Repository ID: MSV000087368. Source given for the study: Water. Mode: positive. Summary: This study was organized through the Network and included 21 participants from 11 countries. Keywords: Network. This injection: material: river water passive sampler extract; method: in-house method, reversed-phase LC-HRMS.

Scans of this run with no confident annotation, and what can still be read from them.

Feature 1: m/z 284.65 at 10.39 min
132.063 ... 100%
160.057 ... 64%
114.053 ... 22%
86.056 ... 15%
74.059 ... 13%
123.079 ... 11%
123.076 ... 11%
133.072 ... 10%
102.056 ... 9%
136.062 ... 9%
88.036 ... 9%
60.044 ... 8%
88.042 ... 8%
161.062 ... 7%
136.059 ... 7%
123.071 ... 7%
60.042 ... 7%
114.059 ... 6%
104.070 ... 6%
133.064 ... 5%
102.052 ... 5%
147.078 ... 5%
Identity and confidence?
No formula scored well. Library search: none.

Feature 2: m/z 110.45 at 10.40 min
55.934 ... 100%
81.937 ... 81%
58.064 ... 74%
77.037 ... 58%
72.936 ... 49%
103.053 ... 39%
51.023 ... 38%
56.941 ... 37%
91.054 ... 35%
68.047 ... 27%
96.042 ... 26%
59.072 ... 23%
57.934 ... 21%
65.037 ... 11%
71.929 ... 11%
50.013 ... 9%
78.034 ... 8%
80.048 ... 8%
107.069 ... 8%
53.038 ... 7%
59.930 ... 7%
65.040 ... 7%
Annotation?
No formula scored well. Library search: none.

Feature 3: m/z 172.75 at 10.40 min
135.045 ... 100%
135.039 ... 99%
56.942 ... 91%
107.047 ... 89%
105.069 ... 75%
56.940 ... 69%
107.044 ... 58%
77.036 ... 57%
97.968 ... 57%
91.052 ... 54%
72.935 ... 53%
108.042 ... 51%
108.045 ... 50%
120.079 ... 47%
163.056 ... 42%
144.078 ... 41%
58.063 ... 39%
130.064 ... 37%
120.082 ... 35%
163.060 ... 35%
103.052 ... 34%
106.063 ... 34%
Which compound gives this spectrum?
No formula scored well. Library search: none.

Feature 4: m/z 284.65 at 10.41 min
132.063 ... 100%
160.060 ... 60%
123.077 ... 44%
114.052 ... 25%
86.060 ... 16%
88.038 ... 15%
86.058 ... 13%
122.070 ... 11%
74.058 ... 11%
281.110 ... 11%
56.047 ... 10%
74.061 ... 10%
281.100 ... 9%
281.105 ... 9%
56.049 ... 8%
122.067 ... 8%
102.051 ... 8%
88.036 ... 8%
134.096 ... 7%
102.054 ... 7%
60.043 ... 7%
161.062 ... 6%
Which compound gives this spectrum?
Fragments with one fitting formula: 56.049 C3H6N+. No formula scored well. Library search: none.

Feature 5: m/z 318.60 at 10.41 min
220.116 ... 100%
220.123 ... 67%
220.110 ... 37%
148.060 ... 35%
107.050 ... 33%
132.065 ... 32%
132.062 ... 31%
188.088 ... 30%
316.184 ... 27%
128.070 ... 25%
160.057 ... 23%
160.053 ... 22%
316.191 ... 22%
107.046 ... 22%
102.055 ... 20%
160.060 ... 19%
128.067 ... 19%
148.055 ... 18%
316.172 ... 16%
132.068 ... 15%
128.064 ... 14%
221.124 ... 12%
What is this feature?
Fragments with one fitting formula: 102.055 C4H8NO2+. No formula scored well. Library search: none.

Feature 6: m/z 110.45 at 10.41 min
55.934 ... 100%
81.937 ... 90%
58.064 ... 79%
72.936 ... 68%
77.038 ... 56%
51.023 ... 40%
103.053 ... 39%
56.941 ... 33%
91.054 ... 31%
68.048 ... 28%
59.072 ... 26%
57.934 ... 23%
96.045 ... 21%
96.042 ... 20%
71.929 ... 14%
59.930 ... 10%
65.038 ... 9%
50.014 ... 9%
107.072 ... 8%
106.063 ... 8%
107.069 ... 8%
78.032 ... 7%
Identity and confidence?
No formula scored well. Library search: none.

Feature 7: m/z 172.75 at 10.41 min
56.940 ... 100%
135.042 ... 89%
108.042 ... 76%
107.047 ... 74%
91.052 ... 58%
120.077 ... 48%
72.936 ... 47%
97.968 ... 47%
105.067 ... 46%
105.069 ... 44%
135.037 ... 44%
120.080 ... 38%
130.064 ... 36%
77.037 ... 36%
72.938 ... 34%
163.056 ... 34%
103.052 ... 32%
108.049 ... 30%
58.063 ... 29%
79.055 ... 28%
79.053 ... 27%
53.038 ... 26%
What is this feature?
No formula scored well. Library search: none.

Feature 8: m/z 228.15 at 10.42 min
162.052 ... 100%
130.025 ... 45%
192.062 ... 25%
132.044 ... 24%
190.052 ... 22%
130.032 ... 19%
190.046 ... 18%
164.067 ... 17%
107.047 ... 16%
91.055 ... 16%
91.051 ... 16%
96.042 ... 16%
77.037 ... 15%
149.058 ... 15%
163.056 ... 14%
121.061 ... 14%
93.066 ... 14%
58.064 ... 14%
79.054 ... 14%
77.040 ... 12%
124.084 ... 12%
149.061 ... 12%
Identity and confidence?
Fragments with one fitting formula: 79.054 C6H7+. No formula scored well. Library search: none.

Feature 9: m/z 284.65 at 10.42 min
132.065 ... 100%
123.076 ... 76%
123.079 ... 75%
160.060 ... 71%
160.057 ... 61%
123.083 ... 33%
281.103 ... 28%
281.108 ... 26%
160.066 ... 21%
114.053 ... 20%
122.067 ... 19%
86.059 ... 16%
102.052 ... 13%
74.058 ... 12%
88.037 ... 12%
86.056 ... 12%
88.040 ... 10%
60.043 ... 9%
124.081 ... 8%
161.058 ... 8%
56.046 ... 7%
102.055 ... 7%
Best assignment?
No formula scored well. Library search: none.

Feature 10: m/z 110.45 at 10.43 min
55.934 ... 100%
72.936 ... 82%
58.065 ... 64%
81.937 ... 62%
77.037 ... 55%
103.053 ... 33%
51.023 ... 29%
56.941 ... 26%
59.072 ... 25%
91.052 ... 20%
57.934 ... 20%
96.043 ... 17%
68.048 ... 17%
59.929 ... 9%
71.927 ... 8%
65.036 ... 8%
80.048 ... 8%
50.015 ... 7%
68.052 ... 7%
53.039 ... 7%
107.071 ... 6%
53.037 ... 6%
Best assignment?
No formula scored well. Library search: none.

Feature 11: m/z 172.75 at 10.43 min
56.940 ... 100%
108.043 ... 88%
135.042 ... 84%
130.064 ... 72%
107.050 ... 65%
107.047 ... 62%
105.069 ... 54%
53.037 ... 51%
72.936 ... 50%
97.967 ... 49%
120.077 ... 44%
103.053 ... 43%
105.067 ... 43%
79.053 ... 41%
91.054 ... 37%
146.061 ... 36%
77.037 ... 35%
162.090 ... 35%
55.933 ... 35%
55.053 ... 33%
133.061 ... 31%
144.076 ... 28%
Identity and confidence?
No formula scored well. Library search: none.

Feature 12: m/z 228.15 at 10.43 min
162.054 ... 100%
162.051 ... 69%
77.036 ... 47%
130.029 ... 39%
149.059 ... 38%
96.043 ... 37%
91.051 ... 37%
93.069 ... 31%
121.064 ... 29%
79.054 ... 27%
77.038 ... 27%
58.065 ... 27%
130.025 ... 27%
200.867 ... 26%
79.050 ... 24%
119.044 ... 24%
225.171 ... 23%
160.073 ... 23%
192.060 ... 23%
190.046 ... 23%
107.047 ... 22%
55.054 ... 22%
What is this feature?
Fragments with one fitting formula: 79.054 C6H7+, 77.038 C6H5+, 58.065 C3H8N+, 55.054 C4H7+. No formula scored well. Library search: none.

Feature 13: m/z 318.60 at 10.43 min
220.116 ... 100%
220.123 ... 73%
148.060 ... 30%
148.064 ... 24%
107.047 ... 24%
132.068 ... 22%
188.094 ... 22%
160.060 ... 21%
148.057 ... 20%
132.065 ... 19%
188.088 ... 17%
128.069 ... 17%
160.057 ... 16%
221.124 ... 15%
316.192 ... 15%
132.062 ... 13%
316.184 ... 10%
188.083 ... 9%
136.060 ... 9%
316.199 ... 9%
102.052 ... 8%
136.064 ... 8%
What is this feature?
No formula scored well. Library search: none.

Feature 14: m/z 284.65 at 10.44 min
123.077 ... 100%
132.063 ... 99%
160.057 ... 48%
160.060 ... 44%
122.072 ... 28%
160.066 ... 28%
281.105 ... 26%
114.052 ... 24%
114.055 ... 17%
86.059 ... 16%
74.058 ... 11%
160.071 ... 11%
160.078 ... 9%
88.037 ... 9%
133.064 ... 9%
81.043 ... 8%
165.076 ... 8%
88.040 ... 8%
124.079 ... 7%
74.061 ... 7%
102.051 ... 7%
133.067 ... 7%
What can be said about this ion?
No formula scored well. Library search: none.

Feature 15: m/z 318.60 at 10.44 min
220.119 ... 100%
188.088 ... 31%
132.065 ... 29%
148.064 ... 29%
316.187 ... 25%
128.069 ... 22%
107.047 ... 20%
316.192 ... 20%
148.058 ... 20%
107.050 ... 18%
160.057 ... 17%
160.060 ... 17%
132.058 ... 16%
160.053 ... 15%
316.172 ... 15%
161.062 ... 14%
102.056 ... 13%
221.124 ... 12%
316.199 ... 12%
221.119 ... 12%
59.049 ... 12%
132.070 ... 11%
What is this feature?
Fragments with one fitting formula: 59.049 C3H7O+. No formula scored well. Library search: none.
